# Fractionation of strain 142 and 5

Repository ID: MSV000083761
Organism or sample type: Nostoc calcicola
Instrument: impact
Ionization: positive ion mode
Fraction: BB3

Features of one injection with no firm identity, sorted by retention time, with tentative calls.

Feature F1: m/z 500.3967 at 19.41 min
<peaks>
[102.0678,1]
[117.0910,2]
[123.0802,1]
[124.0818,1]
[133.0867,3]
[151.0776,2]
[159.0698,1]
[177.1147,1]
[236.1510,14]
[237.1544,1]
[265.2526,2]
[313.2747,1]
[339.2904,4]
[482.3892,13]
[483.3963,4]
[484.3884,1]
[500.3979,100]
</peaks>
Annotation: Tentative composition C28H54NO6+.
Peak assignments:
  500.3979 C28H54NO6+ (precursor)
  482.3892 C28H52NO5+ loss of H2O
  339.2904 C21H39O3+
  313.2747 C19H37O3+
  265.2526 C18H33O+
  236.1510 C10H22NO5+
  151.0776 C9H11O2+
  123.0802 C8H11O+
  117.0910 C6H13O2+

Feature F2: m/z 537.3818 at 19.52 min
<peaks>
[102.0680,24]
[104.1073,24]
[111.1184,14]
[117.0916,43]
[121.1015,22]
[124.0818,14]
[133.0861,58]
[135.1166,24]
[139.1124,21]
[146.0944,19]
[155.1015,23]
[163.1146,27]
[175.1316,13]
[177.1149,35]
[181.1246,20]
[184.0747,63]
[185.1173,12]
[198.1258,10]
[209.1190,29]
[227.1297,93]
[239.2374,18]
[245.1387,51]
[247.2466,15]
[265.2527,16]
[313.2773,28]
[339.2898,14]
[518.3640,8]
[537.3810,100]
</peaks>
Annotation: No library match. No confident formula. Fragments with one fitting formula: 111.1184 C8H15+, 104.1073 C5H14NO+.

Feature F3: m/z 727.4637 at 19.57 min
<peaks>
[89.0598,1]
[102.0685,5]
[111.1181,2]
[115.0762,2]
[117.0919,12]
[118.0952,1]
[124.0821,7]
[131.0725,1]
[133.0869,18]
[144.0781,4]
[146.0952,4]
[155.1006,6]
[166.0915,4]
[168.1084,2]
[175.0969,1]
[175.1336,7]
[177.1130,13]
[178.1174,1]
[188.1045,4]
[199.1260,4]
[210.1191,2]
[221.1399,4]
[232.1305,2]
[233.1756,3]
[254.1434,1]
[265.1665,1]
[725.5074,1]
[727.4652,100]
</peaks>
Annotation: Tentative composition C37H68NaO12+. The call may need more than this one scan.
Possible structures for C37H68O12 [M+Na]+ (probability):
  CCCCCCC(C)(C)c1ccc(OCCOCCOCCOCCOCCOCCOCCOCCOCCOCCOCCO)cc1, p=6%
  CCCCCCCCCc1ccc(OCCOCCOCCOCCOCCOCCOCCOCCOCCOCCOCCO)cc1, p=6%
  not listed, p=88%
Peak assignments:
  727.4652 C37H68NaO12+ (precursor)
  265.1665 C12H25O6+
  175.0969 C8H15O4+
  131.0725 C6H11O3+
  117.0919 C6H13O2+
  115.0762 C6H11O2+
  111.1181 C8H15+
  89.0598 C4H9O2+
